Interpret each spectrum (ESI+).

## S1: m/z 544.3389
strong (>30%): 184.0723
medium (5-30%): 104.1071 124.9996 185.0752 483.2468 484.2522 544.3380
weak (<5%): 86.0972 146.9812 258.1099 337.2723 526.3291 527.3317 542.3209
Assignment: Peaks explained: 124.9996 C2H6O4P+, 104.1071 C5H14NO+. Probably LPC 20:4, C28H50NO7P, as [M+H]+. (p = 0.88). Elutes at 6.3 min.

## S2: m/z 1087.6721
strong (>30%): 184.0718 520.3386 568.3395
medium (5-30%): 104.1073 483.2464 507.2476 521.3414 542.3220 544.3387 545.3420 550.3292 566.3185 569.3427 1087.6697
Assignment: Composition C56H101N2O14P2+; not identified further. A better scan would help confirm this. Much of the strong signal is not assigned to this ion. Elutes at 6.3 min.

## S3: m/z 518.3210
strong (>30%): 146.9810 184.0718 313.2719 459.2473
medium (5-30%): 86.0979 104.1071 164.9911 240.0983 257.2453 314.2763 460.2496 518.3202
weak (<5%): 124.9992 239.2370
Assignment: Fragment formulas: 459.2473 C21H41NaO7P+, 313.2719 C19H37O3+, 146.9810 C2H5NaO4P+, 104.1071 C5H14NO+. Probably LPC 16:0, C24H50NO7P, as [M+Na]+. (p = 0.71). Elutes at 6.4 min.

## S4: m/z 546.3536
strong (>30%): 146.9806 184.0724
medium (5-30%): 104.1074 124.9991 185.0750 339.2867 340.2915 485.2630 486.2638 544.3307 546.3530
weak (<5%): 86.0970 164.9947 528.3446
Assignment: Peaks explained: 339.2867 C21H39O3+, 124.9991 C2H6O4P+, 104.1074 C5H14NO+. Likely formula C28H52NO7P ([M+H]+, ion C28H53NO7P+). Likely class: Glycerophospholipids. (p = 0.84). Elutes at 6.6 min.

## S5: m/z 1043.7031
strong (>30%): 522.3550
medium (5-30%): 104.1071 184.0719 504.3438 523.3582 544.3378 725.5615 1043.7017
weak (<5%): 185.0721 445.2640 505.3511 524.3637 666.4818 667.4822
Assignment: Composition C52H105N2O14P2+; not identified further. Much of the strong signal is not assigned to this ion. Elutes at 6.7 min.

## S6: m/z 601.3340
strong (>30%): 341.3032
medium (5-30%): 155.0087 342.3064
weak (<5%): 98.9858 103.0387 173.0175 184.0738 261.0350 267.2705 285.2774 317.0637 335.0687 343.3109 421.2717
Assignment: Probably LPI 18:0, C27H53O12P, as [M+H]+. (p = 0.78). Elutes at 7.0 min.

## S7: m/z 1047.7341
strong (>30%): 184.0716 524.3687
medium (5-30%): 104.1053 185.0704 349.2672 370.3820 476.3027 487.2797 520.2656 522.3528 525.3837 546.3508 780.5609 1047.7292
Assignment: Tentative composition C52H109N2O14P2+. Another ion of the same compound would help confirm this. Much of the strong signal is not assigned to this ion. Elutes at 7.1 min.

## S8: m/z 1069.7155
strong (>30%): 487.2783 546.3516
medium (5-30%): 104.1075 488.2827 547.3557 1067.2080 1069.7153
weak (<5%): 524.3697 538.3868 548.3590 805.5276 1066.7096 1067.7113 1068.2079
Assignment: Composition C52H108N2NaO14P2+; not identified further. Much of the strong signal is not assigned to this ion. Elutes at 7.2 min.

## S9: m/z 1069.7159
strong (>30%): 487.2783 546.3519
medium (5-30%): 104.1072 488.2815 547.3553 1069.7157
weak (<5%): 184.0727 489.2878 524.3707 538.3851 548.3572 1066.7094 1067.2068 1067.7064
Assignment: Composition C52H108N2NaO14P2+; not identified further. Much of the strong signal is not assigned to this ion. Elutes at 7.2 min.

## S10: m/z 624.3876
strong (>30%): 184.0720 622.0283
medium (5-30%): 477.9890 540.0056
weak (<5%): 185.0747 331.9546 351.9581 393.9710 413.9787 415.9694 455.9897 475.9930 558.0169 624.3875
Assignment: Tentative composition C30H59NO10P+. Much of the strong signal is not assigned to this ion. Elutes at 7.3 min.

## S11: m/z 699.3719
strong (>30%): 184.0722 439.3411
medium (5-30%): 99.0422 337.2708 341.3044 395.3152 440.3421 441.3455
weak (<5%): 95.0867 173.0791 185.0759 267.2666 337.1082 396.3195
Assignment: Formula candidates: C41H49F2N4O4+ (95% of fragment height); C38H50F3N4O5+ (95% of fragment height). Elutes at 7.4 min.

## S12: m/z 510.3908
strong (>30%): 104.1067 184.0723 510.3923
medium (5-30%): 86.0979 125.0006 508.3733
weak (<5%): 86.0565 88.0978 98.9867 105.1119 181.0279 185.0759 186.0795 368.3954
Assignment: Probably LPC O-18:0, C26H56NO6P, as [M+H]+. (p = 0.77). Elutes at 7.4 min.

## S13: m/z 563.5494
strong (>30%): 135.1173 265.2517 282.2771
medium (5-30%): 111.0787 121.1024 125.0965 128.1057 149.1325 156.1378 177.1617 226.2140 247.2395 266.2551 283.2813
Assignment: Composition C36H71N2O2+; not identified further. A better scan would help confirm this. (p = 0.98). Elutes at 7.9 min.

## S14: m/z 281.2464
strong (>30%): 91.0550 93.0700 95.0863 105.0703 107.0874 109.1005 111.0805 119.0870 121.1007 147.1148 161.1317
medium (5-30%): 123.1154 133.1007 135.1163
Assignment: Composition C18H33O2+; not identified further. A better scan would help confirm this. Elutes at 7.9 min.

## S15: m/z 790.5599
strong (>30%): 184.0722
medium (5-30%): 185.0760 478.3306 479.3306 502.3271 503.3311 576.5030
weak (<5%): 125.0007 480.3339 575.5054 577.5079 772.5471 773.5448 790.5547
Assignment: Main product ions: 502.3271 C26H49NO6P+, 478.3306 C24H49NO6P+. Probably PC 34:2;O2, C42H80NO10P, as [M+H]+. (p = 0.76). Elutes at 8.1 min.

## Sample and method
Organism or sample type: Mus musculus
Mass spectrometer: impact
Study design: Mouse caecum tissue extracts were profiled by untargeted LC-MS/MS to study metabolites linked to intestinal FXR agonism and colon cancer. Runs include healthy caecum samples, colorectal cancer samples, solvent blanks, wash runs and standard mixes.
Health: colorectal cancer
Method: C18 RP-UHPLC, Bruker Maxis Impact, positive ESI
Extract: methanol-water (1:1)
Material: caecum tissue
Data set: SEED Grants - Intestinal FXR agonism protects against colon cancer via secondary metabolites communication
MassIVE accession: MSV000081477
